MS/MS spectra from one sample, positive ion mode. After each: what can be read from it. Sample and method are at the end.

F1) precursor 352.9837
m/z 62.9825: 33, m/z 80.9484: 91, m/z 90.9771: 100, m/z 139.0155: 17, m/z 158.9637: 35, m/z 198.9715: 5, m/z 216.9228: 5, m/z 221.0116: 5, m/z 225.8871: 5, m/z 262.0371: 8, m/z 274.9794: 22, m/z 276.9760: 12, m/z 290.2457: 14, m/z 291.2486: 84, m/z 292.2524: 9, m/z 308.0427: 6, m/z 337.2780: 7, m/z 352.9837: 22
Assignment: Likely inorganic or metal-containing ion. Observed at 4542 s.

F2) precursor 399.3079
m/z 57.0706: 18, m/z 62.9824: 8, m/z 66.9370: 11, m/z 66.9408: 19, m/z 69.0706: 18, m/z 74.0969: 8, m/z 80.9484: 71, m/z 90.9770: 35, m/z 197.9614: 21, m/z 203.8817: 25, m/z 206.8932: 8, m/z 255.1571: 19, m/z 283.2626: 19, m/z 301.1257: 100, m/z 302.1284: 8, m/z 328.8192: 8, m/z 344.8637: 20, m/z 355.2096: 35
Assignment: By mass alone: 74.0969 C4H12N+, 69.0706 C5H9+, 57.0706 C4H9+. No confident formula. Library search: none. Observed at 4540 s.

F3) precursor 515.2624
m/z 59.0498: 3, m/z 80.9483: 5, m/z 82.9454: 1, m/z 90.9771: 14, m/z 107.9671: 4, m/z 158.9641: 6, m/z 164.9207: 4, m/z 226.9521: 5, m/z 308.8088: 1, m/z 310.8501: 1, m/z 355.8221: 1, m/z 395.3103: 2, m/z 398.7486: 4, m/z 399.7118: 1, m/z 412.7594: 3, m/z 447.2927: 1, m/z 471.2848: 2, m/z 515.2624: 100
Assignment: By mass alone: 59.0498 C3H7O+. No confident formula. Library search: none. Observed at 4554 s.

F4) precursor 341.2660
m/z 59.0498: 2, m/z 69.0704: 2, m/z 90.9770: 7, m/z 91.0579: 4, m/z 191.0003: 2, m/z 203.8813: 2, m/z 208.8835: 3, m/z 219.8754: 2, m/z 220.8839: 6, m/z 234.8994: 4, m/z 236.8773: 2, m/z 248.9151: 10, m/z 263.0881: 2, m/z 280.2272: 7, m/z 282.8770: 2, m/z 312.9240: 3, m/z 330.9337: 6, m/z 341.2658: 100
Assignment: By mass alone: 69.0704 C5H9+, 59.0498 C3H7O+. No confident formula. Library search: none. Observed at 4557 s.

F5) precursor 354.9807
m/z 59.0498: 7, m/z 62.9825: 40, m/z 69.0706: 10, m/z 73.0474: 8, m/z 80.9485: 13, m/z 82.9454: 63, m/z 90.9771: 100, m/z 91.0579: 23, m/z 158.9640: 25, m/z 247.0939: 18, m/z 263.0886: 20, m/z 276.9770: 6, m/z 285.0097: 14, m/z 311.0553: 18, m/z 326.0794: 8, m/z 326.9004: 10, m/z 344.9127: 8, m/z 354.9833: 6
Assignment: By mass alone: 69.0706 C5H9+, 59.0498 C3H7O+. No confident formula. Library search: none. Observed at 4567 s.

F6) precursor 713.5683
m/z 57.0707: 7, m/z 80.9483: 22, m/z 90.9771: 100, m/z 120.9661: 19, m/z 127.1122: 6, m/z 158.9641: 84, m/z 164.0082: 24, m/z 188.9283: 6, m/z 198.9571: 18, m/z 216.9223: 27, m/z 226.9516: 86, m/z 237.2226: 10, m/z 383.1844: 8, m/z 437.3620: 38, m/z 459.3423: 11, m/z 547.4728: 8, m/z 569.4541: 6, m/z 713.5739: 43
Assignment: The ion is C43H78NaO6+. Much of the strong signal is not assigned to this ion. Observed at 4541 s.

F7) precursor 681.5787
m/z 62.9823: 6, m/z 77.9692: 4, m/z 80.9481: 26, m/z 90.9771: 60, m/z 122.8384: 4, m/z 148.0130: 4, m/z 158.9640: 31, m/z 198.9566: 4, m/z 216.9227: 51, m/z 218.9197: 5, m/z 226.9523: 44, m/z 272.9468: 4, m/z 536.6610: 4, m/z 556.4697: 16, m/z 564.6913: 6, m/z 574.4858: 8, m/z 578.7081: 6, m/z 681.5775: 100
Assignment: Likely inorganic or metal-containing ion. Observed at 4512 s.

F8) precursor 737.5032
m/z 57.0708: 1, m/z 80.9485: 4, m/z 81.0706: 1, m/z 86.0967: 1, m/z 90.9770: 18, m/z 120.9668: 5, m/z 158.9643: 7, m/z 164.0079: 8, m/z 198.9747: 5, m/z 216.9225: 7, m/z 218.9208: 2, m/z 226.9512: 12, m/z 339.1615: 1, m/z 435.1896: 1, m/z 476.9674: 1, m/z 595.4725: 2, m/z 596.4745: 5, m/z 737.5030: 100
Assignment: By mass alone: 86.0967 C5H12N+, 81.0706 C6H9+. No confident formula. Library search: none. Observed at 4549 s.

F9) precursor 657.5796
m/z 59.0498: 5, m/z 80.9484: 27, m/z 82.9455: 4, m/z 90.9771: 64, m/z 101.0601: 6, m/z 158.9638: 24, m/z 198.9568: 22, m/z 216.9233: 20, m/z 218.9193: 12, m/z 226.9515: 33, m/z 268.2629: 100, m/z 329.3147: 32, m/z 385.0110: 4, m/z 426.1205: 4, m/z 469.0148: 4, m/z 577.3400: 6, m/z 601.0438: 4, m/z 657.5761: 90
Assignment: Likely inorganic or metal-containing ion. Observed at 4578 s.

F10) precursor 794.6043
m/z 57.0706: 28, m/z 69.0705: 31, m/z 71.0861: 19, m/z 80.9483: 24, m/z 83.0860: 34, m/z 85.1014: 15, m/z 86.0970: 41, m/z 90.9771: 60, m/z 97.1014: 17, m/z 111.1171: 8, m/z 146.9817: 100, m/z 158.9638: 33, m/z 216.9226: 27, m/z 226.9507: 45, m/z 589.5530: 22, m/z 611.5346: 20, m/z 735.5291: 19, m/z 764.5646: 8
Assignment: By mass alone: 111.1171 C8H15+, 97.1014 C7H13+, 86.0970 C5H12N+, 85.1014 C6H13+, 83.0860 C6H11+, 71.0861 C5H11+, 69.0705 C5H9+, 57.0706 C4H9+. Commonly read as 86.0970 (leucine or isoleucine immonium), though other structures fit. No confident formula. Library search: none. Observed at 4549 s.

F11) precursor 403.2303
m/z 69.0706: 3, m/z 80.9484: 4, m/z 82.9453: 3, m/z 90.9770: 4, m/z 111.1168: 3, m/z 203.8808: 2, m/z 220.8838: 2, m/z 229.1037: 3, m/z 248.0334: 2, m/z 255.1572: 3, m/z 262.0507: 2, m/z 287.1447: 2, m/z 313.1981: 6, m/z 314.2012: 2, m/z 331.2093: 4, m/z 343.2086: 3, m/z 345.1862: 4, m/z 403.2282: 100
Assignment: By mass alone: 111.1168 C8H15+, 69.0706 C5H9+. No confident formula. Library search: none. Observed at 4514 s.

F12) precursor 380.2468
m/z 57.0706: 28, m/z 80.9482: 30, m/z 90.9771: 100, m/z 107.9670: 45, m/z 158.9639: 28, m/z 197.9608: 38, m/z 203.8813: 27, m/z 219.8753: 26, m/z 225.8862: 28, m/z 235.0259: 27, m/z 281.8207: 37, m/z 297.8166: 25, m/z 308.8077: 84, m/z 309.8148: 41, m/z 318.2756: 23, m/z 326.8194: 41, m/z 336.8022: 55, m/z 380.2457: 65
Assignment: By mass alone: 57.0706 C4H9+. No confident formula. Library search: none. Observed at 4556 s.

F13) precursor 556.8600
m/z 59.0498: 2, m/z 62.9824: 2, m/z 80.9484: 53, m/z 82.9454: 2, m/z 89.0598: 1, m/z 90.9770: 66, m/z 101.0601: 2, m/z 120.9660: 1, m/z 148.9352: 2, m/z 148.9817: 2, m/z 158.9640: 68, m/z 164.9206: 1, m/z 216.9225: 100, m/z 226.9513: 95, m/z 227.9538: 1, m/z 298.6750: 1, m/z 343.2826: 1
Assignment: Likely inorganic or metal-containing ion. Observed at 4523 s.

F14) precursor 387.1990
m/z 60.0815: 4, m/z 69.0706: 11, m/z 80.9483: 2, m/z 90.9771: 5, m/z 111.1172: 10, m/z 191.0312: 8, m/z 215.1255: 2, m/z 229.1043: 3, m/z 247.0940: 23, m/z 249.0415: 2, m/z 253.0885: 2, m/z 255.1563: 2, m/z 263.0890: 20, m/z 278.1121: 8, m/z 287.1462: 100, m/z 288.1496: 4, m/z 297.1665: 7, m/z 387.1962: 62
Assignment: By mass alone: 111.1172 C8H15+, 69.0706 C5H9+. No confident formula. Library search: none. Observed at 4527 s.

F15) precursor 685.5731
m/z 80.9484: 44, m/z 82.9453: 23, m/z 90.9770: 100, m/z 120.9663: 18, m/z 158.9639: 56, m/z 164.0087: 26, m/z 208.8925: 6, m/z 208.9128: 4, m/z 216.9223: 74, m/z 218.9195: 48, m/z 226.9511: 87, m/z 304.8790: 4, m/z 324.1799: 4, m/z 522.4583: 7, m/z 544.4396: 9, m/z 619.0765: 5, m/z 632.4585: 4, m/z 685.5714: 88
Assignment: Likely inorganic or metal-containing ion. Observed at 4517 s.

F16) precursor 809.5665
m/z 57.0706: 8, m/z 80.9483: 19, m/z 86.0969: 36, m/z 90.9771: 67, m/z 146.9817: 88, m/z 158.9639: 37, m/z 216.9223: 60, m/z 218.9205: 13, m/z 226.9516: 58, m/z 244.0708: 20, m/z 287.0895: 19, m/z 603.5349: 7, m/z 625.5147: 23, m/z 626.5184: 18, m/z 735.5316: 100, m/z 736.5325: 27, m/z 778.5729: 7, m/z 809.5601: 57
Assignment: By mass alone: 86.0969 C5H12N+, 57.0706 C4H9+. No confident formula. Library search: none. Observed at 4534 s.

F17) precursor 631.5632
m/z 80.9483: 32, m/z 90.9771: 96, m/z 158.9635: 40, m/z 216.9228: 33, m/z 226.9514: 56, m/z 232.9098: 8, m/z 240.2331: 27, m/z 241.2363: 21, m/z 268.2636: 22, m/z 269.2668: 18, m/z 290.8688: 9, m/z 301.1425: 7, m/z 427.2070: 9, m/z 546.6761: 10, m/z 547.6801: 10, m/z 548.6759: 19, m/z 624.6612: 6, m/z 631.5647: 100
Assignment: Likely inorganic or metal-containing ion. Observed at 4573 s.

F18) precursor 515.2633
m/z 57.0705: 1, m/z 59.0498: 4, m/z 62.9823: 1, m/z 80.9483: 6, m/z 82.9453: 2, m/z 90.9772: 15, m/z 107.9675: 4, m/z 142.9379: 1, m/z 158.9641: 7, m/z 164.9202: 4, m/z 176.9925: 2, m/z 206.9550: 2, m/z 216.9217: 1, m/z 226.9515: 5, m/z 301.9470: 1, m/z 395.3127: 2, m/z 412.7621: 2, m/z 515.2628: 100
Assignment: By mass alone: 59.0498 C3H7O+, 57.0705 C4H9+. No confident formula. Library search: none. Observed at 4521 s.

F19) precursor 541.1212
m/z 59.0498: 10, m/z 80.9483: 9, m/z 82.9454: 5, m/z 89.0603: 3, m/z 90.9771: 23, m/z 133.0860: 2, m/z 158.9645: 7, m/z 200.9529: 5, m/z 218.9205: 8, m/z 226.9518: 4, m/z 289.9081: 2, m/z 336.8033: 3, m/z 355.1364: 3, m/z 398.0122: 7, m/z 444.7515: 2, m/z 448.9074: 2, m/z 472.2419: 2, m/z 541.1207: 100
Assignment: By mass alone: 89.0603 C4H9O2+, 59.0498 C3H7O+. No confident formula. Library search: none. Observed at 4518 s.

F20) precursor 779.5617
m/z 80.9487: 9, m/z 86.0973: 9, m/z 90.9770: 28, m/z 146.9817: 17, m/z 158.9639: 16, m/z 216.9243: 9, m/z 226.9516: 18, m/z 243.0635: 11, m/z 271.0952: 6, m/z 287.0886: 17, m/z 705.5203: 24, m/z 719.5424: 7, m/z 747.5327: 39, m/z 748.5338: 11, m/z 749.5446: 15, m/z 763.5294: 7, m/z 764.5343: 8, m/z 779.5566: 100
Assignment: Losses from the precursor: C2H4O2 to 719.5424. By mass alone: 86.0973 C5H12N+. Commonly read as 86.0973 (leucine or isoleucine immonium), though other structures fit. No confident formula. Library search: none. Observed at 4562 s.

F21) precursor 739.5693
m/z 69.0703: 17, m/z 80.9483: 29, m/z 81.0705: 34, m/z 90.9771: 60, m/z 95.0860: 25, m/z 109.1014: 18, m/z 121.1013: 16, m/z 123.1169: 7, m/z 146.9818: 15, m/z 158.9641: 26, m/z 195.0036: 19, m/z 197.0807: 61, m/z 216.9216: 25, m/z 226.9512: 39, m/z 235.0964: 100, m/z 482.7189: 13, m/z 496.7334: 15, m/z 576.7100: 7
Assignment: By mass alone: 123.1169 C9H15+, 121.1013 C9H13+, 109.1014 C8H13+, 95.0860 C7H11+, 81.0705 C6H9+, 69.0703 C5H9+. No confident formula. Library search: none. Observed at 4561 s.

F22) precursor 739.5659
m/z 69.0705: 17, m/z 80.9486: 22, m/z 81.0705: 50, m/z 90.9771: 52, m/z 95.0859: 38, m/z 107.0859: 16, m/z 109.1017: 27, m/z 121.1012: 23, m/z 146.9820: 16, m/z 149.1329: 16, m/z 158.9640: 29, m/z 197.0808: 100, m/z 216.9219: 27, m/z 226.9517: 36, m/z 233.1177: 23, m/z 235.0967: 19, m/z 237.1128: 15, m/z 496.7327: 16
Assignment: By mass alone: 149.1329 C11H17+, 121.1012 C9H13+, 109.1017 C8H13+, 107.0859 C8H11+, 95.0859 C7H11+, 81.0705 C6H9+, 69.0705 C5H9+. No confident formula. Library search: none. Observed at 4521 s.

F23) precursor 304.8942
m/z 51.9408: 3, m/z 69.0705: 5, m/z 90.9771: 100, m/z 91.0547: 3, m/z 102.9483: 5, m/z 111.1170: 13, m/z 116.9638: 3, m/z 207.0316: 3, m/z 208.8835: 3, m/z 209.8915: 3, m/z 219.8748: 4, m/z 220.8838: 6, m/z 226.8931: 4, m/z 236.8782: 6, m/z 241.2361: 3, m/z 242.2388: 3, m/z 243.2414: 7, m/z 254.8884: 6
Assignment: Likely inorganic or metal-containing ion. Observed at 4552 s.

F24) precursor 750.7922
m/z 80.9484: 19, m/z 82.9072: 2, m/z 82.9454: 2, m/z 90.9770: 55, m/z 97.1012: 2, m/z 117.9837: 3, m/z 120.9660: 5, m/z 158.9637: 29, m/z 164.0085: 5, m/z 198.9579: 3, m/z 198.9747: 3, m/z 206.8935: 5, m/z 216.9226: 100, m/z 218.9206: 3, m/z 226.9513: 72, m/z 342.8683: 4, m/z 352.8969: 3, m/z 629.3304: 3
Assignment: Probably not a sample metabolite as such: salt cluster ion, C9H9O18Cl2Na12+. Observed at 4562 s.

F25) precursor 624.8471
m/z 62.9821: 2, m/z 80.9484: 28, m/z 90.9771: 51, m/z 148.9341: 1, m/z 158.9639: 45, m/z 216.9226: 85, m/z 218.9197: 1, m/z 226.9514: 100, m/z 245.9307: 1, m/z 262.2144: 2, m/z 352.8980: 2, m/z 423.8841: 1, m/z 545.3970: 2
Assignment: Likely inorganic or metal-containing ion. Observed at 4545 s.

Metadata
Organism or sample type: Bathymodiolus azoricus
Mass spectrometer: Q Exactive
Preparation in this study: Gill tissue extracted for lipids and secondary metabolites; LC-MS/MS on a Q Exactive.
Sample: material: gill tissue
Title: Bathymodiolus comp
MassIVE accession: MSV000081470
